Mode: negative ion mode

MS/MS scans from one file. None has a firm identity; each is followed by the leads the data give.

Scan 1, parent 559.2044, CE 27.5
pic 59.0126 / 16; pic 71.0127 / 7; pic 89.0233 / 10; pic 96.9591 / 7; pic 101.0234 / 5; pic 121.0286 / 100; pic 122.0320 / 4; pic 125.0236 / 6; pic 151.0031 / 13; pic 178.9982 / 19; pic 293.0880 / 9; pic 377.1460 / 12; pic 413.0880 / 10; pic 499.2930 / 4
Formula candidates: C26H31N4O10- (83% of fragment height).

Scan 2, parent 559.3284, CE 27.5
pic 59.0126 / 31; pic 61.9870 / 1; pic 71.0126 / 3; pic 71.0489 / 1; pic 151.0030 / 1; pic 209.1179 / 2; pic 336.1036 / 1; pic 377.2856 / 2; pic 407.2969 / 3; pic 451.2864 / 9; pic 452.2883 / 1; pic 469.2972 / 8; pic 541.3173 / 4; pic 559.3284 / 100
Losses from the precursor: H2O to 541.3173. Formula candidates: C33H43N4O4- (80% of fragment height).

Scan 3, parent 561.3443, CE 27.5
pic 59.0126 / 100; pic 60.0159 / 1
Tentative composition C33H45N4O4-.

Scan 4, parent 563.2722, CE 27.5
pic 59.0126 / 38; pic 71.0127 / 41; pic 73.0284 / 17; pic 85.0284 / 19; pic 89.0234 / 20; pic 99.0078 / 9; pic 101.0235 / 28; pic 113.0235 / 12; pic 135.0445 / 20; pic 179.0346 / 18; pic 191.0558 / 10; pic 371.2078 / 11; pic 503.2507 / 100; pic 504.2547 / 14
Losses from the precursor: C2H4O2 to 503.2507. Formula candidates: C27H39N4O9- (90% of fragment height).

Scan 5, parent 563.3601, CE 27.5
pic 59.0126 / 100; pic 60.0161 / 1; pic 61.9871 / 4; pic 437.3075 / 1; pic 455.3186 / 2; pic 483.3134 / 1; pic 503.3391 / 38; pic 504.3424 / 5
Losses from the precursor: C2H4O2 to 503.3391. Formula candidates: C33H47N4O4- (79% of fragment height).

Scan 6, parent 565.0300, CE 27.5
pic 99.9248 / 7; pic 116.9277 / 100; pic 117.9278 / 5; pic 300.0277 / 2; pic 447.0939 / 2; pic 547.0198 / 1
Likely inorganic or metal-containing ion.

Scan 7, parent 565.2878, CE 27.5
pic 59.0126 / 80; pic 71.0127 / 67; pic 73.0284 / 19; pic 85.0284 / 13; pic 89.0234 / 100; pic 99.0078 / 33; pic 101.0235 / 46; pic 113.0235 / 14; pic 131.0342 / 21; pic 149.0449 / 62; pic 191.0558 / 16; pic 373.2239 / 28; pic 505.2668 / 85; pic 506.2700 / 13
Losses from the precursor: C2H4O2 to 505.2668. Formula candidates: C27H41N4O9- (87% of fragment height).

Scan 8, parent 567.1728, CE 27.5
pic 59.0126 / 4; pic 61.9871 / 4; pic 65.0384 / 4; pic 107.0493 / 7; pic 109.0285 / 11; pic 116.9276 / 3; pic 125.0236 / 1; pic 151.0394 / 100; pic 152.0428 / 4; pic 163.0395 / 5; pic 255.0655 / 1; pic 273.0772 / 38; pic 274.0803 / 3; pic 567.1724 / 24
Tentative composition C26H31O14-.
Peak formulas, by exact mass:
- 567.1724 = C26H31O14- precursor
- 273.0772 = C15H13O5-
- 163.0395 = C9H7O3-
- 151.0394 = C8H7O3-

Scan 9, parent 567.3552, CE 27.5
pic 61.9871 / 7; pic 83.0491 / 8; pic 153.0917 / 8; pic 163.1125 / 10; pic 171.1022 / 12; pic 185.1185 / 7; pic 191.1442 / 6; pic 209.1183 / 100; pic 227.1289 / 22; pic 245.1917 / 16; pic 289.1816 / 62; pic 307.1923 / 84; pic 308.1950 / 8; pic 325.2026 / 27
Ion C31H51O9-, likely [M-H]- of C31H52O9; structure open.
Peak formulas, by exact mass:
- 325.2026 = C18H29O5-
- 307.1923 = C18H27O4-
- 289.1816 = C18H25O3-
- 245.1917 = C17H25O-
- 227.1289 = C12H19O4-
- 209.1183 = C12H17O3-
- 191.1442 = C13H19O-
- 185.1185 = C10H17O3-
- 171.1022 = C9H15O3-
- 163.1125 = C11H15O-
- 153.0917 = C9H13O2-

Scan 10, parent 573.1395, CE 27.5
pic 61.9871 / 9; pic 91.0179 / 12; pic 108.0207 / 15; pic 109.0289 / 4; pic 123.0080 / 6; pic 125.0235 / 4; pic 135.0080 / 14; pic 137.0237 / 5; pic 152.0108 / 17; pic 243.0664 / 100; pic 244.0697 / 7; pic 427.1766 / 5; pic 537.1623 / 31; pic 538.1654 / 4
Losses from the precursor: HCl to 537.1623. Small ions: 108.0207 C4H2N3O-.

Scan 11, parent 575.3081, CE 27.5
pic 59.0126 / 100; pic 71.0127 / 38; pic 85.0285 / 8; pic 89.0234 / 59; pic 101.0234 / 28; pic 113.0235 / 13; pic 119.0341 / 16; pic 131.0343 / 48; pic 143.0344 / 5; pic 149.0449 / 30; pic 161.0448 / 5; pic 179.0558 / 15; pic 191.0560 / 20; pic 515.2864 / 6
Formula candidates: C29H43N4O8- (85% of fragment height).

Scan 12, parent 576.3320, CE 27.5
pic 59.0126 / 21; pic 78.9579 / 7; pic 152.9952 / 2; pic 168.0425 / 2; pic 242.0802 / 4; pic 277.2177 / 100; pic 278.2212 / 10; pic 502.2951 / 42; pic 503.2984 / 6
Ion C28H51NO9P-, likely [M+CH3COO]- of C26H48NO7P; structure open.
Peak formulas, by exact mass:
- 502.2951 = C25H45NO7P- loss of C3H6O2
- 277.2177 = C18H29O2-

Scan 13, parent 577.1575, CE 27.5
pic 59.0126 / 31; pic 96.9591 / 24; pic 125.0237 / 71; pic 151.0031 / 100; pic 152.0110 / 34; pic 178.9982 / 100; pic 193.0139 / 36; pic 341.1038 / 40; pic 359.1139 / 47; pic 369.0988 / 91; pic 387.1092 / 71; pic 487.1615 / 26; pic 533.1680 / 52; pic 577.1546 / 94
Ion C27H29O14-, likely [M-H]- of C27H30O14; structure open.
Peak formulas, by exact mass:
- 577.1546 = C27H29O14- precursor
- 533.1680 = C26H29O12- loss of CO2
- 487.1615 = C25H27O10- loss of C2H2O4
- 387.1092 = C20H19O8- loss of C7H10O6
- 369.0988 = C20H17O7-
- 359.1139 = C19H19O7-
- 341.1038 = C19H17O6-
- 193.0139 = C9H5O5-
- 152.0110 = C7H4O4-•
- 125.0237 = C6H5O3-

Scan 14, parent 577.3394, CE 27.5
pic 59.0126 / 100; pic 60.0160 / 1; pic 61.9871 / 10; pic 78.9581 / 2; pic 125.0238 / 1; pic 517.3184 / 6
Formula candidates: C33H45N4O5- (65% of fragment height).

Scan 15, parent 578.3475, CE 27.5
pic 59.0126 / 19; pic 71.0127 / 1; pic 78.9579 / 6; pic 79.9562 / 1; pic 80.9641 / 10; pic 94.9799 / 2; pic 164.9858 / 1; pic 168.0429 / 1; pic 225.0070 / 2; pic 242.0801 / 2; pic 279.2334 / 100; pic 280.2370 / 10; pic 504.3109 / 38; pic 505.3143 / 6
A weak lead: LPC 18:2, C26H50NO7P, [M+CH3COO]-.
Peak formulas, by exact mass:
- 504.3109 = C25H47NO7P- loss of C3H6O2
- 279.2334 = C18H31O2-

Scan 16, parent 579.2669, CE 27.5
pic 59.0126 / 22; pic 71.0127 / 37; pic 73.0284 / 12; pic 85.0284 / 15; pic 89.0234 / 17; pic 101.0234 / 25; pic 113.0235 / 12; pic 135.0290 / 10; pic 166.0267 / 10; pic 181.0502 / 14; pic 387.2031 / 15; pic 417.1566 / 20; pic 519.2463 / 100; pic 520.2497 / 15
Losses from the precursor: C2H4O2 to 519.2463. Formula candidates: C27H39N4O10- (86% of fragment height).

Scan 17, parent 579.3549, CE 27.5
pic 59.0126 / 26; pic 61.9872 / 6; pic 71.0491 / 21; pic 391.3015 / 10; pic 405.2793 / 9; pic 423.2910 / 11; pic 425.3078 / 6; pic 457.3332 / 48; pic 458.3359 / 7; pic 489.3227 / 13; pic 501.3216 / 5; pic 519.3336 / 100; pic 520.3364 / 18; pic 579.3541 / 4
Losses from the precursor: C2H4O2 to 519.3336. Formula candidates: C33H47N4O5- (83% of fragment height).

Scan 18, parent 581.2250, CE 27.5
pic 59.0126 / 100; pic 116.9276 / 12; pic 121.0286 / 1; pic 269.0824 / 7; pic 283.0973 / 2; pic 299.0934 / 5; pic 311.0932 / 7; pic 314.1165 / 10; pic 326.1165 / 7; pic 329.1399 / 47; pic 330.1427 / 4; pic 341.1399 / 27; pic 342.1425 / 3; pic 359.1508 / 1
Tentative composition C28H37O13-.

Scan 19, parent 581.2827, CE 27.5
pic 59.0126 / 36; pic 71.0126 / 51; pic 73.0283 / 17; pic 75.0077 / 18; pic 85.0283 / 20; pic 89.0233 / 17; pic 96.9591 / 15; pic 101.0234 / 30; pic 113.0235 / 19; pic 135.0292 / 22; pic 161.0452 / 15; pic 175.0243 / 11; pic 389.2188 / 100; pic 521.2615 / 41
Losses from the precursor: C2H4O2 to 521.2615. Formula candidates: C27H41N4O10- (89% of fragment height).

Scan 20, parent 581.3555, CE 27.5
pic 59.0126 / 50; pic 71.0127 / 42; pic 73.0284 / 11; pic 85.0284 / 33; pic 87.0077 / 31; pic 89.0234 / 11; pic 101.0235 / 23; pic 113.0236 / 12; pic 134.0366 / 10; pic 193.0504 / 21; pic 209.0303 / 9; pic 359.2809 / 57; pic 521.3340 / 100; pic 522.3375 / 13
Losses from the precursor: C2H4O2 to 521.3340. Formula candidates: C29H49N4O8- (93% of fragment height).

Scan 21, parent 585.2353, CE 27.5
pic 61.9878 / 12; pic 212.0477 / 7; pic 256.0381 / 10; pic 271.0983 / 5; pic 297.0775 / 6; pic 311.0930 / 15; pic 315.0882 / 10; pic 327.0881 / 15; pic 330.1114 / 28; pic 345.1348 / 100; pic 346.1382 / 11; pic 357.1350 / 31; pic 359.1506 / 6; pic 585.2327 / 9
Formula candidates: C31H37O11- (87% of fragment height).

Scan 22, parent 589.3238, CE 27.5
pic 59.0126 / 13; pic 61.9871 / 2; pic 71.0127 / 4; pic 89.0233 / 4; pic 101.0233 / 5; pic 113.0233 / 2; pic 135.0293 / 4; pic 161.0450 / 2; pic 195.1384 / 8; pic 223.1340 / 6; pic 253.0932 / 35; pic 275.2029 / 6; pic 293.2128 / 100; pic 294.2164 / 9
A weak lead: MGMG 19:3;O, C28H48O10, [M+HCOO]-.
Peak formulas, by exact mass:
- 293.2128 = C18H29O3-
- 253.0932 = C9H17O8-
- 223.1340 = C13H19O3-
- 195.1384 = C12H19O2-

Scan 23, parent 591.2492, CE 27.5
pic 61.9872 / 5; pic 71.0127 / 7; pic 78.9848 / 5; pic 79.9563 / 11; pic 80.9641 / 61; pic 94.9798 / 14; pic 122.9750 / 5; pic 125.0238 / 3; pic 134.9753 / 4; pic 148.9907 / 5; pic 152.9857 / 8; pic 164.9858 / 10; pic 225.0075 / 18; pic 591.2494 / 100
Ion C27H43O12S-, likely [M-H]- of C27H44O12S; structure open.

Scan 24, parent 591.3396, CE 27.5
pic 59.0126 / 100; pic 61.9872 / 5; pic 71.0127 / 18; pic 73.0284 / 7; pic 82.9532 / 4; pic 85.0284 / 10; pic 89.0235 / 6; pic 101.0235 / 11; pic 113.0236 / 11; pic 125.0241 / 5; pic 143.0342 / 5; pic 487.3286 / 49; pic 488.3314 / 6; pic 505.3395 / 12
Losses from the precursor: C3H2O3 to 505.3395. Formula candidates: C30H47N4O8- (83% of fragment height).

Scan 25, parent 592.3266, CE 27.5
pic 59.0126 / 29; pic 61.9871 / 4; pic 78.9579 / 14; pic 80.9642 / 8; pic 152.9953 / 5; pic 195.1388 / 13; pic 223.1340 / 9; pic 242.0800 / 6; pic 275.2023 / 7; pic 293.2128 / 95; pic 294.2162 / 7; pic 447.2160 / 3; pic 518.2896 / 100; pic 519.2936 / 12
A weak lead: LPC 18:3;O, C26H48NO8P, [M+CH3COO]-.
Peak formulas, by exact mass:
- 518.2896 = C25H45NO8P- loss of C3H6O2
- 293.2128 = C18H29O3-
- 275.2023 = C18H27O2-
- 242.0800 = C7H17NO6P-
- 223.1340 = C13H19O3-
- 195.1388 = C12H19O2-
- 152.9953 = C3H6O5P-

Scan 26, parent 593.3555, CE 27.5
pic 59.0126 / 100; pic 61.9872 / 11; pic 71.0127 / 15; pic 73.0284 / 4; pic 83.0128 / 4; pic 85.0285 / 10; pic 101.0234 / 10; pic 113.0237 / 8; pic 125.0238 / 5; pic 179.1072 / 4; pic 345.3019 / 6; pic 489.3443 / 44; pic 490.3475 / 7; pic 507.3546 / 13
Losses from the precursor: C3H2O3 to 507.3546. Formula candidates: C30H49N4O8- (86% of fragment height).

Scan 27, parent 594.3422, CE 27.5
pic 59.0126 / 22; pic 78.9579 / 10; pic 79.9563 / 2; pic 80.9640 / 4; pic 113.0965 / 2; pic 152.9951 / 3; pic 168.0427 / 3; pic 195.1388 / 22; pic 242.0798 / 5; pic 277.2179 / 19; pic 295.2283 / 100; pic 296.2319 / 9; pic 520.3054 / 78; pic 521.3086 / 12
A weak lead: LPC 18:2;O, C26H50NO8P, [M+CH3COO]-.
Peak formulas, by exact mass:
- 520.3054 = C25H47NO8P- loss of C3H6O2
- 295.2283 = C18H31O3-
- 277.2179 = C18H29O2-
- 242.0798 = C7H17NO6P-
- 195.1388 = C12H19O2-

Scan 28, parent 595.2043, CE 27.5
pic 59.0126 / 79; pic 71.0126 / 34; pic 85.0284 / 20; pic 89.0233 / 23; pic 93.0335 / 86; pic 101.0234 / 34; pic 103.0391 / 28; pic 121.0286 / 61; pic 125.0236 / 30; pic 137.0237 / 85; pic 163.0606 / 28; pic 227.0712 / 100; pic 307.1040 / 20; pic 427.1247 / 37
Formula candidates: C29H31N4O10- (95% of fragment height).

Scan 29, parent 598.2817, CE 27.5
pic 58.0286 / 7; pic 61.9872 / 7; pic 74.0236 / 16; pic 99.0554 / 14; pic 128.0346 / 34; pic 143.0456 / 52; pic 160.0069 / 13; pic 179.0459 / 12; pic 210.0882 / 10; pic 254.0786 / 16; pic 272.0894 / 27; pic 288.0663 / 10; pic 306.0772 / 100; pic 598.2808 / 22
Ion C28H44N3O9S-, likely [M-H]- of C28H45N3O9S; structure open. Class: Carboxylic acids and derivatives.
Peak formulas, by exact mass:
- 598.2808 = C28H44N3O9S- precursor
- 272.0894 = C10H14N3O6-
- 254.0786 = C10H12N3O5-
- 210.0882 = C9H12N3O3-
- 179.0459 = C8H7N2O3-
- 160.0069 = C5H6NO3S-
- 143.0456 = C5H7N2O3-
- 128.0346 = C5H6NO3-
